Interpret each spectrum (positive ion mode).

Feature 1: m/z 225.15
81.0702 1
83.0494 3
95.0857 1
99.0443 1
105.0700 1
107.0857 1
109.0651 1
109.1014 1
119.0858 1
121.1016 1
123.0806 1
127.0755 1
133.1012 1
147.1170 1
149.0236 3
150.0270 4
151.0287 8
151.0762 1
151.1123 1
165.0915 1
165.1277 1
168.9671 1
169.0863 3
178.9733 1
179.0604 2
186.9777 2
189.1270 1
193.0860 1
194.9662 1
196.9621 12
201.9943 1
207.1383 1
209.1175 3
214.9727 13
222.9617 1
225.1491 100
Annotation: By mass alone: 151.1123 C10H15O+, 151.0762 C9H11O2+, 147.1170 C11H15+, 127.0755 C7H11O2+, 123.0806 C8H11O+, 121.1016 C9H13+, 119.0858 C9H11+, 109.1014 C8H13+, 109.0651 C7H9O+, 105.0700 C8H9+, 99.0443 C5H7O2+, 95.0857 C7H11+, 83.0494 C5H7O+, 81.0702 C6H9+. RT 549 s.

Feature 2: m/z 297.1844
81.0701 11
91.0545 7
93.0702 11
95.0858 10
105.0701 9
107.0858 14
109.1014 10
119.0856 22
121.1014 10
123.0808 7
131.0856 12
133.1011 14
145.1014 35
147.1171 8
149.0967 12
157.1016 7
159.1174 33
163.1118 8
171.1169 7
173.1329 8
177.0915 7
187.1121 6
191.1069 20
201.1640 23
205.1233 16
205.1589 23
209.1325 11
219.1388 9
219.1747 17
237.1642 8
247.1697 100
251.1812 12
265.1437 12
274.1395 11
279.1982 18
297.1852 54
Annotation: By mass alone: 173.1329 C13H17+, 171.1169 C13H15+, 159.1174 C12H15+, 157.1016 C12H13+, 149.0967 C10H13O+, 147.1171 C11H15+, 145.1014 C11H13+, 133.1011 C10H13+, 131.0856 C10H11+, 123.0808 C8H11O+, 121.1014 C9H13+, 119.0856 C9H11+, 109.1014 C8H13+, 107.0858 C8H11+, 105.0701 C8H9+, 95.0858 C7H11+, 93.0702 C7H9+, 91.0545 C7H7+, 81.0701 C6H9+. RT 549 s.

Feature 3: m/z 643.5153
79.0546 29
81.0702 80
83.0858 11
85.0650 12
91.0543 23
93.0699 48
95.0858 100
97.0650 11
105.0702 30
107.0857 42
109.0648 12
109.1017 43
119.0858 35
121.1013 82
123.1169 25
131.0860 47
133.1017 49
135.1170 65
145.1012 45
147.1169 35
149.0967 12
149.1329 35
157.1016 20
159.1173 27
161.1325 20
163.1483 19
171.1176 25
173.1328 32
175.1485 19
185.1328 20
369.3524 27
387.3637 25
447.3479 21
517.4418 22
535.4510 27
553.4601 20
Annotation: By mass alone: 173.1328 C13H17+, 171.1176 C13H15+, 163.1483 C12H19+, 161.1325 C12H17+, 159.1173 C12H15+, 157.1016 C12H13+, 149.1329 C11H17+, 149.0967 C10H13O+, 147.1169 C11H15+, 145.1012 C11H13+, 135.1170 C10H15+, 133.1017 C10H13+, 131.0860 C10H11+, 123.1169 C9H15+, 121.1013 C9H13+, 119.0858 C9H11+, 109.1017 C8H13+, 109.0648 C7H9O+, 107.0857 C8H11+, 105.0702 C8H9+, 97.0650 C6H9O+, 95.0858 C7H11+, 93.0699 C7H9+, 91.0543 C7H7+, 85.0650 C5H9O+, 83.0858 C6H11+, 81.0702 C6H9+, 79.0546 C6H7+. Commonly read as 91.0543 (benzyl or tropylium), though other structures fit. RT 550 s.

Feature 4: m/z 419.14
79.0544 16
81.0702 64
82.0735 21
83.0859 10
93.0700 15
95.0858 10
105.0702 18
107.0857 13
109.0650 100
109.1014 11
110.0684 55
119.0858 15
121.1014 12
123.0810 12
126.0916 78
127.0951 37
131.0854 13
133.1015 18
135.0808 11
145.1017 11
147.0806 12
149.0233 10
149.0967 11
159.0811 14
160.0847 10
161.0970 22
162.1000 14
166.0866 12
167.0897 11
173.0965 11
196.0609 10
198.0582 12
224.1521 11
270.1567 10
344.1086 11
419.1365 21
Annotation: By mass alone: 149.0967 C10H13O+, 145.1017 C11H13+, 135.0808 C9H11O+, 133.1015 C10H13+, 131.0854 C10H11+, 126.0916 C7H12NO+, 123.0810 C8H11O+, 121.1014 C9H13+, 119.0858 C9H11+, 109.1014 C8H13+, 109.0650 C7H9O+, 107.0857 C8H11+, 105.0702 C8H9+, 95.0858 C7H11+, 93.0700 C7H9+, 83.0859 C6H11+, 81.0702 C6H9+, 79.0544 C6H7+. RT 551 s.

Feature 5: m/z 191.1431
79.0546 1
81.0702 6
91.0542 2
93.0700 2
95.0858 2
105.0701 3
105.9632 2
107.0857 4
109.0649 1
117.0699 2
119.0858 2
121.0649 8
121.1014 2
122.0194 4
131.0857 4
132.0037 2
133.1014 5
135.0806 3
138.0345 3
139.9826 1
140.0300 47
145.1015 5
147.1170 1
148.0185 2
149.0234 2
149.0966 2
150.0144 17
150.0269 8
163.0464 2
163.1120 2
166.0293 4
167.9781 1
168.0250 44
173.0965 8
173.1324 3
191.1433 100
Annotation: By mass alone: 173.1324 C13H17+, 145.1015 C11H13+, 135.0806 C9H11O+, 133.1014 C10H13+, 131.0857 C10H11+, 121.0649 C8H9O+, 107.0857 C8H11+, 105.0701 C8H9+, 93.0700 C7H9+, 81.0702 C6H9+. RT 554 s.

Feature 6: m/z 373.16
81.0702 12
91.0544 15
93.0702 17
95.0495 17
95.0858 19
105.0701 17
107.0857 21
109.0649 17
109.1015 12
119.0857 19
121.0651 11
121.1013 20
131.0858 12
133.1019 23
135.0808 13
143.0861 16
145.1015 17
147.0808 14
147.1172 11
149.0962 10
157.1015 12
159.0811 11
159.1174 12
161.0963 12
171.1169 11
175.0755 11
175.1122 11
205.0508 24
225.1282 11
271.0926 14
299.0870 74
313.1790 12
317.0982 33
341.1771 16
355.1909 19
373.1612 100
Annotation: By mass alone: 171.1169 C13H15+, 159.1174 C12H15+, 157.1015 C12H13+, 149.0962 C10H13O+, 147.1172 C11H15+, 145.1015 C11H13+, 143.0861 C11H11+, 135.0808 C9H11O+, 133.1019 C10H13+, 131.0858 C10H11+, 121.1013 C9H13+, 121.0651 C8H9O+, 119.0857 C9H11+, 109.1015 C8H13+, 109.0649 C7H9O+, 107.0857 C8H11+, 105.0701 C8H9+, 95.0858 C7H11+, 95.0495 C6H7O+, 93.0702 C7H9+, 91.0544 C7H7+, 81.0702 C6H9+. Commonly read as 91.0544 (benzyl or tropylium), though other structures fit. RT 557 s.

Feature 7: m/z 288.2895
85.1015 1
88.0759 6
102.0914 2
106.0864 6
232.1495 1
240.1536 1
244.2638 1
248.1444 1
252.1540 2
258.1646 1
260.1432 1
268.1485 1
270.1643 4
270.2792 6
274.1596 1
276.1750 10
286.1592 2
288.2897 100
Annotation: By mass alone: 106.0864 C4H12NO2+, 102.0914 C5H12NO+, 88.0759 C4H10NO+, 85.1015 C6H13+. RT 559 s.

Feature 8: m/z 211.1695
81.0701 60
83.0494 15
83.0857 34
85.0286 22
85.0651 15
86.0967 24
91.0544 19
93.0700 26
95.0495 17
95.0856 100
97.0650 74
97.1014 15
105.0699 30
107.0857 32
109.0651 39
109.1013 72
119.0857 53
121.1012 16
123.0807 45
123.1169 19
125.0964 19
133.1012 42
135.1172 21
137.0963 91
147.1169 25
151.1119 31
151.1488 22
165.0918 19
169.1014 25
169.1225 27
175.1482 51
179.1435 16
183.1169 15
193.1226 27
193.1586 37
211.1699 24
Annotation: By mass alone: 151.1488 C11H19+, 151.1119 C10H15O+, 137.0963 C9H13O+, 135.1172 C10H15+, 125.0964 C8H13O+, 123.1169 C9H15+, 123.0807 C8H11O+, 121.1012 C9H13+, 109.1013 C8H13+, 109.0651 C7H9O+, 107.0857 C8H11+, 97.1014 C7H13+, 97.0650 C6H9O+, 95.0856 C7H11+, 95.0495 C6H7O+, 93.0700 C7H9+, 85.0651 C5H9O+, 85.0286 C4H5O2+, 83.0857 C6H11+, 83.0494 C5H7O+, 81.0701 C6H9+. RT 562 s.

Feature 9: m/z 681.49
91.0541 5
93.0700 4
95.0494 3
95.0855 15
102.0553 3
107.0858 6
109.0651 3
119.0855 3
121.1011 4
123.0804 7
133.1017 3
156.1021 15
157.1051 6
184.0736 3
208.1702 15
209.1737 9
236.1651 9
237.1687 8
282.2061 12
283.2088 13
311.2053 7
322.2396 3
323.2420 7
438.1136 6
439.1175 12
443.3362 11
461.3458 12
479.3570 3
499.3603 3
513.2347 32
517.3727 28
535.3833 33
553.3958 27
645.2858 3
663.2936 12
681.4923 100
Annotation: By mass alone: 156.1021 C8H14NO2+, 133.1017 C10H13+, 121.1011 C9H13+, 119.0855 C9H11+, 109.0651 C7H9O+, 107.0858 C8H11+, 102.0553 C4H8NO2+, 95.0855 C7H11+, 95.0494 C6H7O+, 93.0700 C7H9+, 91.0541 C7H7+. Commonly read as 91.0541 (benzyl or tropylium), though other structures fit. RT 563 s.

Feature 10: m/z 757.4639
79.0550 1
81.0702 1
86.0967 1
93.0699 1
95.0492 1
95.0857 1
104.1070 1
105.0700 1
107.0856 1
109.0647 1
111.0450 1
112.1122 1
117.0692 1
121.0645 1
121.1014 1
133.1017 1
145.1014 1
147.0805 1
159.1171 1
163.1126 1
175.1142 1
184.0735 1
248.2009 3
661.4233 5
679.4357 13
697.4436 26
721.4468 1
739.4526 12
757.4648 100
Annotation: By mass alone: 121.1014 C9H13+, 112.1122 C7H14N+, 81.0702 C6H9+. RT 564 s.

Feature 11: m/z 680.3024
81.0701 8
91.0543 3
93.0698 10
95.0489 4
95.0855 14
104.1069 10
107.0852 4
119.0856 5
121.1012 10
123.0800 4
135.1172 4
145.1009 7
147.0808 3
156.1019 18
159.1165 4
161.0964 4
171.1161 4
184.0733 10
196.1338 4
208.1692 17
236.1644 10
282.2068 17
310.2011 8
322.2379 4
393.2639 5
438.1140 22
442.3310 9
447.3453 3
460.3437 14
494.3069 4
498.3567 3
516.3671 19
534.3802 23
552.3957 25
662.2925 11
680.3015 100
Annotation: By mass alone: 159.1165 C12H15+, 145.1009 C11H13+, 135.1172 C10H15+, 121.1012 C9H13+, 119.0856 C9H11+, 107.0852 C8H11+, 104.1069 C5H14NO+, 95.0855 C7H11+, 93.0698 C7H9+, 91.0543 C7H7+, 81.0701 C6H9+. Commonly read as 104.1069 (choline), though other structures fit. RT 565 s.

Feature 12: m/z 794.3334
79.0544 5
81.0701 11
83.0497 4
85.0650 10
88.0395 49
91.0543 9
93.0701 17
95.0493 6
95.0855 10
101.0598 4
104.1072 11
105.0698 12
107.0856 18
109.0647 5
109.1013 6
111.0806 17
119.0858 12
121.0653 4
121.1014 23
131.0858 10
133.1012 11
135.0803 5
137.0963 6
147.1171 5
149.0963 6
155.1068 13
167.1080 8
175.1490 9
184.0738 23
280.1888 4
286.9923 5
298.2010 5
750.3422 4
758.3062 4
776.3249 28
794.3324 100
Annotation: By mass alone: 155.1068 C9H15O2+, 149.0963 C10H13O+, 147.1171 C11H15+, 137.0963 C9H13O+, 133.1012 C10H13+, 131.0858 C10H11+, 121.1014 C9H13+, 121.0653 C8H9O+, 119.0858 C9H11+, 111.0806 C7H11O+, 109.1013 C8H13+, 107.0856 C8H11+, 105.0698 C8H9+, 104.1072 C5H14NO+, 101.0598 C5H9O2+, 95.0855 C7H11+, 95.0493 C6H7O+, 93.0701 C7H9+, 91.0543 C7H7+, 88.0395 C3H6NO2+, 85.0650 C5H9O+, 83.0497 C5H7O+, 81.0701 C6H9+, 79.0544 C6H7+. Commonly read as 104.1072 (choline), 91.0543 (benzyl or tropylium), though other structures fit. RT 566 s.

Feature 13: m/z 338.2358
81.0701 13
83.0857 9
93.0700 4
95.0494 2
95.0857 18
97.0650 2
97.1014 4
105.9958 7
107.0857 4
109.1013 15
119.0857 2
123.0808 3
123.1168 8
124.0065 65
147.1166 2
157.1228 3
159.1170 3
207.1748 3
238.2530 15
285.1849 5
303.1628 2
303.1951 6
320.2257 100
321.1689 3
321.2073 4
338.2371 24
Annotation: By mass alone: 123.1168 C9H15+, 109.1013 C8H13+, 95.0857 C7H11+, 83.0857 C6H11+, 81.0701 C6H9+. RT 568 s.

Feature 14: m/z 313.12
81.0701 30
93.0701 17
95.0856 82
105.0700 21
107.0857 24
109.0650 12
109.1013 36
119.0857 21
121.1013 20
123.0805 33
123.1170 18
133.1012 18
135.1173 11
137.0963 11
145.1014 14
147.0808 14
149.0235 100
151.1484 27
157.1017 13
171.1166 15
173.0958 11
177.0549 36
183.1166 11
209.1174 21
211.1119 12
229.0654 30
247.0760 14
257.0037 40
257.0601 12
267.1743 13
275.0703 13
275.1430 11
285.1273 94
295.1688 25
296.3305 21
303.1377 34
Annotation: By mass alone: 171.1166 C13H15+, 157.1017 C12H13+, 151.1484 C11H19+, 145.1014 C11H13+, 137.0963 C9H13O+, 135.1173 C10H15+, 133.1012 C10H13+, 123.1170 C9H15+, 123.0805 C8H11O+, 121.1013 C9H13+, 119.0857 C9H11+, 109.1013 C8H13+, 109.0650 C7H9O+, 107.0857 C8H11+, 105.0700 C8H9+, 95.0856 C7H11+, 93.0701 C7H9+, 81.0701 C6H9+. RT 577 s.

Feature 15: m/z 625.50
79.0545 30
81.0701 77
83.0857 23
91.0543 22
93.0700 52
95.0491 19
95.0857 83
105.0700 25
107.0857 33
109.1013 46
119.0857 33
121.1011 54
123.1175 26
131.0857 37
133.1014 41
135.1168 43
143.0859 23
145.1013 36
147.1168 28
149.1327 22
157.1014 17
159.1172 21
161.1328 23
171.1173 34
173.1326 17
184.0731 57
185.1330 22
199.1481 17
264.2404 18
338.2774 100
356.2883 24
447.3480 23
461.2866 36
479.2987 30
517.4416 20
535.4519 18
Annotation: By mass alone: 173.1326 C13H17+, 171.1173 C13H15+, 161.1328 C12H17+, 159.1172 C12H15+, 157.1014 C12H13+, 149.1327 C11H17+, 147.1168 C11H15+, 145.1013 C11H13+, 143.0859 C11H11+, 135.1168 C10H15+, 133.1014 C10H13+, 131.0857 C10H11+, 123.1175 C9H15+, 121.1011 C9H13+, 119.0857 C9H11+, 109.1013 C8H13+, 107.0857 C8H11+, 105.0700 C8H9+, 95.0857 C7H11+, 93.0700 C7H9+, 91.0543 C7H7+, 83.0857 C6H11+, 81.0701 C6H9+, 79.0545 C6H7+. Commonly read as 91.0543 (benzyl or tropylium), though other structures fit. RT 581 s.

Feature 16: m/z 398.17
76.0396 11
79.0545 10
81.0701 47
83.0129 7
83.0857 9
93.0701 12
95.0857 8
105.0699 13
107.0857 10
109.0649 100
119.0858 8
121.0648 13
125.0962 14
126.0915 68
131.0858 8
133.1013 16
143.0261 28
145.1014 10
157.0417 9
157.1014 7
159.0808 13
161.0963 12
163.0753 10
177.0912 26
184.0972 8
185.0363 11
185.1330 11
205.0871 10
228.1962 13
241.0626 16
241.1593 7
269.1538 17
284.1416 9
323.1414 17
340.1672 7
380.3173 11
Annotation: By mass alone: 157.1014 C12H13+, 145.1014 C11H13+, 133.1013 C10H13+, 131.0858 C10H11+, 126.0915 C7H12NO+, 125.0962 C8H13O+, 119.0858 C9H11+, 109.0649 C7H9O+, 107.0857 C8H11+, 105.0699 C8H9+, 95.0857 C7H11+, 93.0701 C7H9+, 83.0857 C6H11+, 83.0129 C4H3O2+, 81.0701 C6H9+, 79.0545 C6H7+, 76.0396 C2H6NO2+. RT 581 s.

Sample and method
Study organism: Pseudonitzschia
MS platform: Q-Exactive
Setting: coastal seawater site
Extract: unfiltered
Material: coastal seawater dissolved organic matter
Study: Pseudonitzschia Metabolomes
